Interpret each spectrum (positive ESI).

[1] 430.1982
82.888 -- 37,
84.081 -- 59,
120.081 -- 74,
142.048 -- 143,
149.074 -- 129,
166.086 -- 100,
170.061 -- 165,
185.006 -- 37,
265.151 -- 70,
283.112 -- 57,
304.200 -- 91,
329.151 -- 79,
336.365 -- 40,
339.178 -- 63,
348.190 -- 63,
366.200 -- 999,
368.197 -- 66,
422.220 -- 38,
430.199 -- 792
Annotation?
Low-mass fragments fit 120.081 C8H10N+, 84.081 C5H10N+. Formula: undetermined. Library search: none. It comes off at 2.5 min.

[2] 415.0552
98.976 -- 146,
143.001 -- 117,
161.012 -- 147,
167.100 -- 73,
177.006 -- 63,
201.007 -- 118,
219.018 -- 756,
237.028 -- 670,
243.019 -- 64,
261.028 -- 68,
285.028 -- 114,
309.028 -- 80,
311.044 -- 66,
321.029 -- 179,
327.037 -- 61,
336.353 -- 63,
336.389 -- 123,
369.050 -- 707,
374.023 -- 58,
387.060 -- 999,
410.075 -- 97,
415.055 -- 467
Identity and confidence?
Likely metal adduct ion. Estimated probability 0.83. It comes off at 2.7 min.

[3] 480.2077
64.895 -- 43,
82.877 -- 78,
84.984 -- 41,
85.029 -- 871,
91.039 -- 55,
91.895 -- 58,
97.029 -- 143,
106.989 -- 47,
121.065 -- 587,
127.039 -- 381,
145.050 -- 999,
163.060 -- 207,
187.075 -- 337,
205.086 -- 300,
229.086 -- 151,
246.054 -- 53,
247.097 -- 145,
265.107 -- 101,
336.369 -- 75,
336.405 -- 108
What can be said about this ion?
[M+NH4]+ of C20H30O12; a weak lead is OCC1OC(OCCc2ccc(OC3OC(CO)C(O)C(O)C3O)cc2)C(O)C(O)C1O or something close to it. Estimated probability 0.50. It comes off at 2.9 min.
Peaks: 247.097 = C14H15O4+; 229.086 = C14H13O3+; 205.086 = C12H13O3+; 187.075 = C12H11O2+; 163.060 = C6H11O5+; 145.050 = C6H9O4+; 127.039 = C6H7O3+; 121.065 = C8H9O+; 97.029 = C5H5O2+; 91.039 = C3H7O3+; 85.029 = C4H5O2+

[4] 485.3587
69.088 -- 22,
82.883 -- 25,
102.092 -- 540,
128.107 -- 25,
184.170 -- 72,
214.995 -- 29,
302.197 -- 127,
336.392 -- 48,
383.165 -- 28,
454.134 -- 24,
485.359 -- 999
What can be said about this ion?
[M+H]+ of C26H48N2O6; best candidate, uncertain: CC1(C)CC(OC(=O)CCC(=O)OC2CC(C)(C)N(CCO)C(C)(C)C2)CC(C)(C)N1CCO. Estimated probability 0.70. It comes off at 2.9 min.
Structure candidates for C26H48N2O6 [M+H]+, most likely first: CC1(C)CC(OC(=O)CCC(=O)OC2CC(C)(C)N(CCO)C(C)(C)C2)CC(C)(C)N1CCO (70%); CCON1C(C)(C)CC(OC(=O)CCC(=O)OC2CC(C)(C)N(OCC)C(C)(C)C2)CC1(C)C (4%); none of these (26%)
Peaks: 485.359 = C26H49N2O6+ (precursor); 302.197 = C15H28NO5+ (C11H21NO lost); 184.170 = C11H22NO+; 128.107 = C7H14NO+; 102.092 = C5H12NO+

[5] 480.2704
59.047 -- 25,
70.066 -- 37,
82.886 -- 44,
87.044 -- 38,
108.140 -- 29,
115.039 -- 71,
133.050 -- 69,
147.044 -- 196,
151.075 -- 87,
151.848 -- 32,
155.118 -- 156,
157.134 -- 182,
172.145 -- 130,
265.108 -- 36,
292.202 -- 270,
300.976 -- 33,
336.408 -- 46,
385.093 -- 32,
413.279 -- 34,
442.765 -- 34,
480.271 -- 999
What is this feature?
Low-mass fragments fit 172.145 C8H18N3O+, 157.134 C8H17N2O+, 155.118 C8H15N2O+, 133.050 C5H9O4+, 115.039 C5H7O3+, 87.044 C4H7O2+. Formula candidates: C24H38N3O7+, score 0.35. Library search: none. It comes off at 3.1 min.

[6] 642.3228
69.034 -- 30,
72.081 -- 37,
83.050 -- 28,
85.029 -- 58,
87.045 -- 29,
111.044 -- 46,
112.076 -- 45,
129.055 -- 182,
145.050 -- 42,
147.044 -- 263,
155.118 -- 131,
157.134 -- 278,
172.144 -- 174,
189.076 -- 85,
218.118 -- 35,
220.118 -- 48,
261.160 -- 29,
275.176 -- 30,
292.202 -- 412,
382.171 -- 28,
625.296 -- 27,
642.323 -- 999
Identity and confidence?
Ion formula probably C30H48N3O12+. Estimated probability 0.79. It comes off at 3.1 min.
Peaks: 642.323 = C30H48N3O12+ (precursor); 625.296 = C30H45N2O12+ (NH3 lost); 382.171 = C15H28NO10+; 292.202 = C16H26N3O2+; 275.176 = C16H23N2O2+; 261.160 = C15H21N2O2+; 220.118 = C9H18NO5+; 218.118 = C13H16NO2+; 189.076 = C8H13O5+; 172.144 = C8H18N3O+; 157.134 = C8H17N2O+; 155.118 = C8H15N2O+; 147.044 = C9H7O2+; 145.050 = C6H9O4+; 129.055 = C6H9O3+; 112.076 = C6H10NO+; 111.044 = C6H7O2+; 87.045 = C4H7O2+; 85.029 = C4H5O2+; 83.050 = C5H7O+; 72.081 = C4H10N+; 69.034 = C4H5O+

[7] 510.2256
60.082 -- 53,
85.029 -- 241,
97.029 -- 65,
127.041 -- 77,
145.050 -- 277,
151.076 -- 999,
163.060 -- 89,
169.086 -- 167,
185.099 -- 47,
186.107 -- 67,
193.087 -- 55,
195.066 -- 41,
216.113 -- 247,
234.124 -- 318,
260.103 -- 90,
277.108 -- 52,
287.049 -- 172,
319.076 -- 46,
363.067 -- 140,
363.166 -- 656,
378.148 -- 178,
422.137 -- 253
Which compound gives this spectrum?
Low-mass fragments fit 163.060 C6H11O5+, 151.076 C9H11O2+, 145.050 C6H9O4+, 85.029 C4H5O2+. Formula: undetermined. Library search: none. It comes off at 3.1 min.

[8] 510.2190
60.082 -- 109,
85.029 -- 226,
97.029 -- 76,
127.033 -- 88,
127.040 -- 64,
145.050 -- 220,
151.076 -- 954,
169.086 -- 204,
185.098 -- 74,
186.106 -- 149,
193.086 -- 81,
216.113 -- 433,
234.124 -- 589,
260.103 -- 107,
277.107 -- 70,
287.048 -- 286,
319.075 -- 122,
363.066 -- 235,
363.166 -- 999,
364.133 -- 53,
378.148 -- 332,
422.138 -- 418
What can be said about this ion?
Low-mass fragments fit 151.076 C9H11O2+, 145.050 C6H9O4+, 97.029 C5H5O2+, 85.029 C4H5O2+. Formula: undetermined. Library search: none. It comes off at 3.2 min.

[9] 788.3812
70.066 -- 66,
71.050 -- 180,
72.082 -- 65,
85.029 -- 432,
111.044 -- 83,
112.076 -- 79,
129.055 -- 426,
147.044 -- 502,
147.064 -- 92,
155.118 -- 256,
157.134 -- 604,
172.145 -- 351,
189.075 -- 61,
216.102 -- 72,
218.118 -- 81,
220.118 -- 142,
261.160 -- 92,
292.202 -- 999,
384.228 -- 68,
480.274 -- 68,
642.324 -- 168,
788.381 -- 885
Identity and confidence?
Precursor loses C6H10O4 to 642.324. Low-mass fragments fit 172.145 C8H18N3O+, 157.134 C8H17N2O+, 155.118 C8H15N2O+, 129.055 C6H9O3+, 112.076 C6H10NO+, 111.044 C6H7O2+, 85.029 C4H5O2+. Formula: undetermined. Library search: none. It comes off at 3.2 min.

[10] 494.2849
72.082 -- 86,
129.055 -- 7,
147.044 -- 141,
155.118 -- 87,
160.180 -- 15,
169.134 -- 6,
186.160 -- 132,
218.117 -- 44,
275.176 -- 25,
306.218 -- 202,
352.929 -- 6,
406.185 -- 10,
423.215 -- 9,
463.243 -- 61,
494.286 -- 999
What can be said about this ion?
Precursor loses CH5N to 463.243. Low-mass fragments fit 155.118 C8H15N2O+. Formula: undetermined. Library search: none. It comes off at 3.2 min.

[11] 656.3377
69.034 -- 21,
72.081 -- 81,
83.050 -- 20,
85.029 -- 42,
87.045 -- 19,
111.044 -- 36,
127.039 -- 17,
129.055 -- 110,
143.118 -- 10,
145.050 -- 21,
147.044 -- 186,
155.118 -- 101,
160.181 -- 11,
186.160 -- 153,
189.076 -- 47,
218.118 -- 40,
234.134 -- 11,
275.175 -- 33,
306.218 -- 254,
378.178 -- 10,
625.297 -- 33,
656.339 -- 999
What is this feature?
Ion formula probably C31H50N3O12+. Estimated probability 0.53. It comes off at 3.2 min.
Peaks: 656.339 = C31H50N3O12+ (precursor); 625.297 = C30H45N2O12+ (CH5N lost); 306.218 = C17H28N3O2+; 275.175 = C16H23N2O2+; 234.134 = C10H20NO5+; 218.118 = C13H16NO2+; 189.076 = C8H13O5+; 186.160 = C9H20N3O+; 160.181 = C8H22N3+; 155.118 = C8H15N2O+; 147.044 = C9H7O2+; 145.050 = C6H9O4+; 143.118 = C7H15N2O+; 129.055 = C6H9O3+; 127.039 = C6H7O3+; 111.044 = C6H7O2+; 87.045 = C4H7O2+; 85.029 = C4H5O2+; 83.050 = C5H7O+; 72.081 = C4H10N+; 69.034 = C4H5O+

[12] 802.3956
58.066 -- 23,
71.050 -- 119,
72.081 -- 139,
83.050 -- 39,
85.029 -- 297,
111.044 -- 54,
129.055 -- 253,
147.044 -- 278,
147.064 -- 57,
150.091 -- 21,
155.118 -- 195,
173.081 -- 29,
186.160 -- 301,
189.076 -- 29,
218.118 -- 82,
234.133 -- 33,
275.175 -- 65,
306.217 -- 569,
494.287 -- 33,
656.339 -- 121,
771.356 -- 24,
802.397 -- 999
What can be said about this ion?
Precursor loses C6H10O4 to 656.339. Low-mass fragments fit 155.118 C8H15N2O+, 129.055 C6H9O3+, 111.044 C6H7O2+, 85.029 C4H5O2+, 83.050 C5H7O+. Formula: undetermined. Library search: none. It comes off at 3.3 min.

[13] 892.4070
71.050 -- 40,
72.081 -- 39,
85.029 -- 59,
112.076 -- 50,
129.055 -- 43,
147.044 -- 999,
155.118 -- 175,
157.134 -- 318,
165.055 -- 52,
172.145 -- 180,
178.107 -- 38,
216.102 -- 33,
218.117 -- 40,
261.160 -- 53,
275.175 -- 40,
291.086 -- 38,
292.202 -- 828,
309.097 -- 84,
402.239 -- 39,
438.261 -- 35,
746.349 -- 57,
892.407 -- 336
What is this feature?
Ion formula probably C43H62N3O17+. Estimated probability 0.68. It comes off at 3.4 min.
Peaks: 892.407 = C43H62N3O17+ (precursor); 309.097 = C15H17O7+; 292.202 = C16H26N3O2+; 261.160 = C15H21N2O2+; 218.117 = C13H16NO2+; 172.145 = C8H18N3O+; 165.055 = C9H9O3+; 157.134 = C8H17N2O+; 155.118 = C8H15N2O+; 147.044 = C9H7O2+; 129.055 = C6H9O3+; 112.076 = C6H10NO+; 85.029 = C4H5O2+

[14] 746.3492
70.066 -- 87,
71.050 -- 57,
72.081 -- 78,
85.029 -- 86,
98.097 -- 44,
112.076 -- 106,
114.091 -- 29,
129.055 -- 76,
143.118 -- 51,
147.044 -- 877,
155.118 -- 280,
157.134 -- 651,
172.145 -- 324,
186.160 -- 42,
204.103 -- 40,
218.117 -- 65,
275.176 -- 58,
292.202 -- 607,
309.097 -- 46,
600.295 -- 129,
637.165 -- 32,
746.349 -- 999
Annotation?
Ion formula probably C37H52N3O13+. Estimated probability 0.58. It comes off at 3.5 min.
Peaks: 746.349 = C37H52N3O13+ (precursor); 600.295 = C36H42NO7+ (CH10N2O6 lost); 309.097 = C15H17O7+; 292.202 = C16H26N3O2+; 275.176 = C16H23N2O2+; 218.117 = C13H16NO2+; 204.103 = C12H14NO2+; 186.160 = C9H20N3O+; 172.145 = C8H18N3O+; 157.134 = C8H17N2O+; 155.118 = C8H15N2O+; 147.044 = C9H7O2+; 143.118 = C7H15N2O+; 129.055 = C6H9O3+; 112.076 = C6H10NO+; 98.097 = C6H12N+; 85.029 = C4H5O2+; 72.081 = C4H10N+; 71.050 = C4H7O+; 70.066 = C4H8N+

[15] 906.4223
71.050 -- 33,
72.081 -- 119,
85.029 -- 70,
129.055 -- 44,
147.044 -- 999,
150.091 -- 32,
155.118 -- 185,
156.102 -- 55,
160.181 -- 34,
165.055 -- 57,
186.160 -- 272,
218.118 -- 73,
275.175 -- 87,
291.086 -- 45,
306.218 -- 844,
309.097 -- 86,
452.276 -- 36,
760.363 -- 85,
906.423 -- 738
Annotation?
Ion formula probably C44H64N3O17+. Estimated probability 0.53. It comes off at 3.5 min.
Peaks: 906.423 = C44H64N3O17+ (precursor); 309.097 = C15H17O7+; 306.218 = C17H28N3O2+; 291.086 = C15H15O6+; 275.175 = C16H23N2O2+; 218.118 = C13H16NO2+; 186.160 = C9H20N3O+; 165.055 = C9H9O3+; 156.102 = C8H14NO2+; 155.118 = C8H15N2O+; 147.044 = C9H7O2+; 129.055 = C6H9O3+; 85.029 = C4H5O2+; 72.081 = C4H10N+

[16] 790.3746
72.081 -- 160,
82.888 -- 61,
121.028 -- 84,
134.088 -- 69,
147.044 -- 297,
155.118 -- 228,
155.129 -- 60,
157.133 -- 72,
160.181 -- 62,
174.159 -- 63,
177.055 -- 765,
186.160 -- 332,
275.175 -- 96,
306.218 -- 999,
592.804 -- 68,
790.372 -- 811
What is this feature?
Low-mass fragments fit 160.181 C8H22N3+, 157.133 C8H17N2O+, 155.129 C7H15N4+, 155.118 C8H15N2O+. Formula: undetermined. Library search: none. It comes off at 3.5 min.

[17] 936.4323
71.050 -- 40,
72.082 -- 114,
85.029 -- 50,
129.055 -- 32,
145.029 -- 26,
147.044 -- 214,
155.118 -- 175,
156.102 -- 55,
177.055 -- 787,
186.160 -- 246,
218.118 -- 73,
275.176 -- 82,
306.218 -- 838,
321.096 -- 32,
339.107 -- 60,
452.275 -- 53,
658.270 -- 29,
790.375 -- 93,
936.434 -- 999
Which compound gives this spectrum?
Precursor loses C6H10O4 to 790.375. Low-mass fragments fit 156.102 C8H14NO2+, 155.118 C8H15N2O+, 85.029 C4H5O2+. Formula: undetermined. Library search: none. It comes off at 3.5 min.

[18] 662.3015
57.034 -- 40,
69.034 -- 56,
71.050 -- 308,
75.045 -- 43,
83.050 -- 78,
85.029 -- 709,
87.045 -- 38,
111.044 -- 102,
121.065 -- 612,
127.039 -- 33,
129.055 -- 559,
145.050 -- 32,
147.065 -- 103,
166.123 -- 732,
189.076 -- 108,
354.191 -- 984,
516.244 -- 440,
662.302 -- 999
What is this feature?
Ion formula probably C30H48NO15+. This ion alone may not settle the call. Estimated probability 0.71. It comes off at 3.5 min.
Peaks: 662.302 = C30H48NO15+ (precursor); 516.244 = C24H38NO11+ (C6H10O4 lost); 354.191 = C18H28NO6+; 189.076 = C8H13O5+; 166.123 = C10H16NO+; 147.065 = C6H11O4+; 129.055 = C6H9O3+; 121.065 = C8H9O+; 111.044 = C6H7O2+; 85.029 = C4H5O2+; 83.050 = C5H7O+; 75.045 = C3H7O2+; 71.050 = C4H7O+; 69.034 = C4H5O+; 57.034 = C3H5O+

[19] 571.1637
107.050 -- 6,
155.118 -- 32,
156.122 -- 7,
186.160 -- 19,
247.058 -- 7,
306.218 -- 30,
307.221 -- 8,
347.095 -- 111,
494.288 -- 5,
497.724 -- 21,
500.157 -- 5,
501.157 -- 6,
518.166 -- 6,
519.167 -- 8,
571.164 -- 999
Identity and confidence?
Ion formula probably C23H32NaO15+. Estimated probability 0.90. It comes off at 3.6 min.
Structure candidates for C23H32O15 [M+Na]+, most likely first: COc1cc(OC2OC(COC3OC(CO)C(O)C(O)C3O)C(O)C(O)C2O)c2c(c1C)OC(OC)C2=O (11%); none of these (89%)
Peaks: 571.164 = C23H32NaO15+ (precursor); 347.095 = C12H20NaO10+; 247.058 = C11H12NaO5+; 107.050 = C7H7O+

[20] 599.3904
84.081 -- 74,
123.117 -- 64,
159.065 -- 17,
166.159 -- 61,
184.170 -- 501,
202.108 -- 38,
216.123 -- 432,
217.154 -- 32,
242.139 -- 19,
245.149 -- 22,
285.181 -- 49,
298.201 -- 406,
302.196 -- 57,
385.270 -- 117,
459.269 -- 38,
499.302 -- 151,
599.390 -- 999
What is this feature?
Formula candidates: C31H55N2O9+, score 0.59. Under C31H55N2O9+: fragment formulas: 499.302 C25H43N2O8+, 385.270 C20H37N2O5+, 302.196 C15H28NO5+, 298.201 C16H28NO4+, 285.181 C14H25N2O4+, 245.149 C11H21N2O4+, 217.154 C10H21N2O3+, 216.123 C10H18NO4+, 202.108 C9H16NO4+, 184.170 C11H22NO+, 166.159 C11H20N+, 123.117 C9H15+, 84.081 C5H10N+. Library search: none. It comes off at 3.6 min.

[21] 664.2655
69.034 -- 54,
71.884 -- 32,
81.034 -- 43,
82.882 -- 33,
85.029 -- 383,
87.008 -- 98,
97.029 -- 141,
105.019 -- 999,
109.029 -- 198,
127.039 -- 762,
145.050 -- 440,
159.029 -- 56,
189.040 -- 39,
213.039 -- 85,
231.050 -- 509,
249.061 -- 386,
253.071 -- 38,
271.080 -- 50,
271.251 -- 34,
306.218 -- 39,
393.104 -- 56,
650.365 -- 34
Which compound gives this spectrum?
Low-mass fragments fit 159.029 C6H7O5+, 145.050 C6H9O4+, 127.039 C6H7O3+, 109.029 C6H5O2+, 105.019 C3H5O4+, 97.029 C5H5O2+, 87.008 C3H3O3+, 85.029 C4H5O2+. Formula candidates: C38H38N3O8+, score 0.18. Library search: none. It comes off at 3.7 min.

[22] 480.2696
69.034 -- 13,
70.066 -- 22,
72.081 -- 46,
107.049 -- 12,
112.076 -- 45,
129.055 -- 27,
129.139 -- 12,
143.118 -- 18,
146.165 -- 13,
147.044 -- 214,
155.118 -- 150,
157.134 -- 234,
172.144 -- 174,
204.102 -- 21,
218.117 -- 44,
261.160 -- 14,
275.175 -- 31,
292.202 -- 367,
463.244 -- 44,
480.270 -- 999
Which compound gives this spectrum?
Precursor loses NH3 to 463.244. Low-mass fragments fit 172.144 C8H18N3O+, 157.134 C8H17N2O+, 155.118 C8H15N2O+, 129.055 C6H9O3+, 112.076 C6H10NO+. Formula candidates: C24H38N3O7+, score 0.50. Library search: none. It comes off at 3.8 min.

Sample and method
Study organism: Viridiplantae
Acquired on: Orbitrap Fusion
Setting: botanical garden, adult live plants
Data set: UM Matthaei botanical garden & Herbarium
Keywords: Plant peptides
Repository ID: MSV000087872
